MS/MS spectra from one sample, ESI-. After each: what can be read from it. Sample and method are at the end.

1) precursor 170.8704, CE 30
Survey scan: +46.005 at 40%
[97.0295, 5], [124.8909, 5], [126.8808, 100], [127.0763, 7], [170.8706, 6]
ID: Likely inorganic or metal-containing ion. Confidence 0.80. It comes off at 93 s.

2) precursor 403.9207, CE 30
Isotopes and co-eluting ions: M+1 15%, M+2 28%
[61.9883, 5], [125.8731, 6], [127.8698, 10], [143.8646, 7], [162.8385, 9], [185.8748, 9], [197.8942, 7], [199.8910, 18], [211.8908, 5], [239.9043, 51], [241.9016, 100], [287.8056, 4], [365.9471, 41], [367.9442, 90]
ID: Likely inorganic or metal-containing ion. Confidence 0.80. It comes off at 95 s.

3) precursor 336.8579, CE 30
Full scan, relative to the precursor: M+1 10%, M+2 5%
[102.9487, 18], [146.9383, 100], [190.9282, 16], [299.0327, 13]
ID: Likely inorganic or metal-containing ion. Confidence 0.80. It comes off at 96 s.

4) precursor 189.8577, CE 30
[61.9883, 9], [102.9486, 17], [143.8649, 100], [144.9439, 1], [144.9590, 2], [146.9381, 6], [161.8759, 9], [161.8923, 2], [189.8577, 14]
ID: Likely inorganic or metal-containing ion. A better scan would help confirm this. Confidence 0.78. It comes off at 94 s.

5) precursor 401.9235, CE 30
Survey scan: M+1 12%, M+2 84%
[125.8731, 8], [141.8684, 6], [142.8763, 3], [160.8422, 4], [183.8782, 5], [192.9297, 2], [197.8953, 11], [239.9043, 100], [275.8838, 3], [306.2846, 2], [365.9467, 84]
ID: Likely inorganic or metal-containing ion. Confidence 0.80. It comes off at 95 s.

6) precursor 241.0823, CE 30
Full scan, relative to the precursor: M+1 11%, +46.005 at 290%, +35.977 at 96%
[61.9882, 15], [87.1128, 11], [89.9411, 21], [138.0320, 80] [C7H6O3-•], [149.9132, 16], [150.9155, 14], [151.0512, 21] [C7H7N2O2- (C3H6O3 lost)], [151.9412, 15], [153.0553, 67] [C8H9O3- (C2H4N2O2 lost)], [161.1896, 12], [178.9205, 16], [195.9062, 20], [241.0831, 100] [precursor]
ID: Tentative composition C10H13N2O5-. Confidence 0.75. It comes off at 94 s.

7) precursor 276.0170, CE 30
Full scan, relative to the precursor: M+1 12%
[54.0535, 5], [57.9857, 5], [100.1380, 5], [186.0217, 100] [C7H8NO3S- (C2H2O4 lost)], [204.0325, 14] [C7H10NO4S- (C2O3 lost)], [214.0992, 5], [230.0115, 47] [C8H8NO5S- (CH2O2 lost)], [248.0218, 46]
ID: Tentative composition C9H10NO7S-. Confidence 0.67. It comes off at 92 s.

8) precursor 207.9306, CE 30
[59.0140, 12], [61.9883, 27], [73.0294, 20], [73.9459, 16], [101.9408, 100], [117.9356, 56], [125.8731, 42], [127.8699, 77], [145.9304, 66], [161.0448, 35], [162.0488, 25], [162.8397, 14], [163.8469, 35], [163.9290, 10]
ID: Likely inorganic or metal-containing ion. Confidence 0.80. The spectrum may be mixed. It comes off at 96 s.

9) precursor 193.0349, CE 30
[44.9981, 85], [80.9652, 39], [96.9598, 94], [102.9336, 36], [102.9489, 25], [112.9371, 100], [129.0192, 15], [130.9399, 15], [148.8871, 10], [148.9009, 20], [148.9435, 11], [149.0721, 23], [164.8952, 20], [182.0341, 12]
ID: Tentative composition C6H9O7-. Some main peaks are unassigned, so the spectrum may be mixed. The spectrum may be mixed. It comes off at 93 s.

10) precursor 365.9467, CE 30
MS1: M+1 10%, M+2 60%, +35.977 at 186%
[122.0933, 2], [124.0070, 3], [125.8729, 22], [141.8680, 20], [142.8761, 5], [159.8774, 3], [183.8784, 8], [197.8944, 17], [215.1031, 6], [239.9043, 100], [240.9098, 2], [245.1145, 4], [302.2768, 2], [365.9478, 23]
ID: Likely inorganic or metal-containing ion. Confidence 0.80. It comes off at 96 s.

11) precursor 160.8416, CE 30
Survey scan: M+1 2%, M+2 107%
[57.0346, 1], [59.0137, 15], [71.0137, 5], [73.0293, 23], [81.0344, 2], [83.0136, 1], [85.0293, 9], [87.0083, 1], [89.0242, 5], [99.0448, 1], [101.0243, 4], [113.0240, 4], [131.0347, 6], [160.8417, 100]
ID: Unassigned. It comes off at 96 s.

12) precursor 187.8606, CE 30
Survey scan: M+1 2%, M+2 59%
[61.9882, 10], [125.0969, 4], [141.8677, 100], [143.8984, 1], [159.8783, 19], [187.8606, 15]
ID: Likely inorganic or metal-containing ion. Confidence 0.80. It comes off at 94 s.

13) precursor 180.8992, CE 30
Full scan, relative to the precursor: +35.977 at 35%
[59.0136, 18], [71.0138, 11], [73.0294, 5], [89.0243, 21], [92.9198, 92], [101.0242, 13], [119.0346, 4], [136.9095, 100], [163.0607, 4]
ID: Likely inorganic or metal-containing ion. Confidence 0.80. It comes off at 96 s.

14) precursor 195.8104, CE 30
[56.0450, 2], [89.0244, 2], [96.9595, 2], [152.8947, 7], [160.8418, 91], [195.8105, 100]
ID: Likely inorganic or metal-containing ion. A better scan would help confirm this. Confidence 0.78. It comes off at 93 s.

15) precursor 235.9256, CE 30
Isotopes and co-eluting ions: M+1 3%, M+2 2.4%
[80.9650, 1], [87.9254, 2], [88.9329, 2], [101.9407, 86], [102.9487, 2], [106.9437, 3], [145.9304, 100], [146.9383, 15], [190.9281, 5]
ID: Likely inorganic or metal-containing ion. Confidence 0.80. It comes off at 93 s.

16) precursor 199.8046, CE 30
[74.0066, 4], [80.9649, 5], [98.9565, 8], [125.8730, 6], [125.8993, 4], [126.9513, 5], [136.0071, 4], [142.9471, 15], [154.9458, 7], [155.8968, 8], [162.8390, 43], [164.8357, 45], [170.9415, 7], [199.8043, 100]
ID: Likely inorganic or metal-containing ion. Confidence 0.80. It comes off at 95 s.

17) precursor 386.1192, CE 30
[110.0250, 2], [128.0351, 100] [C5H6NO3-], [239.0668, 45] [C10H11N2O5-], [291.9894, 2], [381.3815, 3], [386.1169, 4] [precursor]
ID: The ion is C15H20N3O9-. A better scan would help confirm this. Confidence 0.97. It comes off at 94 s.

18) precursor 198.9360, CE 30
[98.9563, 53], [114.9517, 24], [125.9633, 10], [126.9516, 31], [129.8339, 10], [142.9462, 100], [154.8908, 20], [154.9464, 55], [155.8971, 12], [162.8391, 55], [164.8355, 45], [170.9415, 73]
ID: Likely inorganic or metal-containing ion. Confidence 0.80. It comes off at 94 s.

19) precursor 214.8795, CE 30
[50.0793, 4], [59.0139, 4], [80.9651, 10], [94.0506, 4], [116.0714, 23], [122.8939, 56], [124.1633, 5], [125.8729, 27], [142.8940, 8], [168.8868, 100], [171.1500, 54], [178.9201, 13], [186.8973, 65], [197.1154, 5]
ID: Likely inorganic or metal-containing ion. Confidence 0.80. The spectrum may be mixed. It comes off at 95 s.

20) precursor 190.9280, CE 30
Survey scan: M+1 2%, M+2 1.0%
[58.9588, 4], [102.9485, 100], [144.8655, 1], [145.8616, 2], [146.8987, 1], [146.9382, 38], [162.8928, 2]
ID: Likely inorganic or metal-containing ion. Confidence 0.80. It comes off at 96 s.

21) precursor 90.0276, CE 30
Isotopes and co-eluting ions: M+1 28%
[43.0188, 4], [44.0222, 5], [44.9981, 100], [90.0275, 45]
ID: The ion is C3H5O3-. What was isolated is the M+1 isotope of that ion. Confidence 0.97. It comes off at 93 s.

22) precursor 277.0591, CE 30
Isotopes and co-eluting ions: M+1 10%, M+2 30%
[62.0797, 18], [113.0353, 40] [C4H5N2O2-], [125.0355, 27] [C5H5N2O2-], [127.0513, 28] [C5H7N2O2-], [128.0354, 100] [C5H6NO3-], [148.0434, 55], [186.0213, 22], [187.0237, 26], [191.0825, 64] [C10H11N2O2- (H3ClO3 lost)], [215.0844, 34], [216.0668, 42] [C9H13ClN2O2-•], [219.7781, 18], [249.0244, 22]
ID: Tentatively Thymidine, Cc1cn(C2CC(O)C(CO)O2)c(=O)[nH]c1=O (C10H14N2O5, [M+Cl]-). Likely class: Pyrimidine nucleosides. Another ion of the same compound would help confirm this. Confidence 0.63. It comes off at 94 s.

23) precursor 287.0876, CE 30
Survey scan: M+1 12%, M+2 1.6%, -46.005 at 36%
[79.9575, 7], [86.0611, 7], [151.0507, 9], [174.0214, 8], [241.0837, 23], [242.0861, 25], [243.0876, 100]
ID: Tentative composition C11H15N2O7-. It comes off at 97 s.

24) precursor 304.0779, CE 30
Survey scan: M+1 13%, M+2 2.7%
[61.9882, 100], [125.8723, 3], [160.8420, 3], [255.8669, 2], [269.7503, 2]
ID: Tentative formulas, best first: C10H14N3O8- 0.83. It comes off at 94 s.

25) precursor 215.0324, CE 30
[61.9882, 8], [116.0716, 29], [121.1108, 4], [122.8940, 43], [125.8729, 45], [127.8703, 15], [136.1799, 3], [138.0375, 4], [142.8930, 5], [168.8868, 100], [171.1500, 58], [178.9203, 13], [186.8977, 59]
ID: Likely inorganic or metal-containing ion. Confidence 0.80. The spectrum may be mixed. It comes off at 95 s.

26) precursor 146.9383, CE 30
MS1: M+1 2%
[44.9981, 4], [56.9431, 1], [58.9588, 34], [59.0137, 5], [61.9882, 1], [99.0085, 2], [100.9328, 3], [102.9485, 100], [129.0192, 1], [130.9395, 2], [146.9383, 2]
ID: Likely iron adduct ion: FeC2H3O4-. Confidence 0.97. It comes off at 93 s.

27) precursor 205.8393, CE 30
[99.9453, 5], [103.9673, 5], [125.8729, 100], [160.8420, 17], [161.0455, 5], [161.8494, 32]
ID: Likely inorganic or metal-containing ion. Confidence 0.80. It comes off at 94 s.

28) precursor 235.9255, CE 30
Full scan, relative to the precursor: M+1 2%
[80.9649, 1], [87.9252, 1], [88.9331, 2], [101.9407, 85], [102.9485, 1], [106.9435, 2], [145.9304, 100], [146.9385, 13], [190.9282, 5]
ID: Likely inorganic or metal-containing ion. Confidence 0.80. It comes off at 97 s.

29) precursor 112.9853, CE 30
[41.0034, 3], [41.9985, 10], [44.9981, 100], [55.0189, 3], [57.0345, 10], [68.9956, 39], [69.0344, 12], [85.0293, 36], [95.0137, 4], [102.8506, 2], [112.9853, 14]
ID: Likely formula C2HF3O2 ([M-H]-, ion C2F3O2-). Some main peaks are unassigned, so the spectrum may be mixed. It comes off at 96 s.

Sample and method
Species: Mus musculus
Acquired on: Thermo Orbitrap Exploris 120
This injection: extract: 80% methanol-water; strain: C57BL/6J; treatment: sodium fluoride (gavage); material: ileal contents; dose: 24 mg/kg; time: 8 weeks
Dataset: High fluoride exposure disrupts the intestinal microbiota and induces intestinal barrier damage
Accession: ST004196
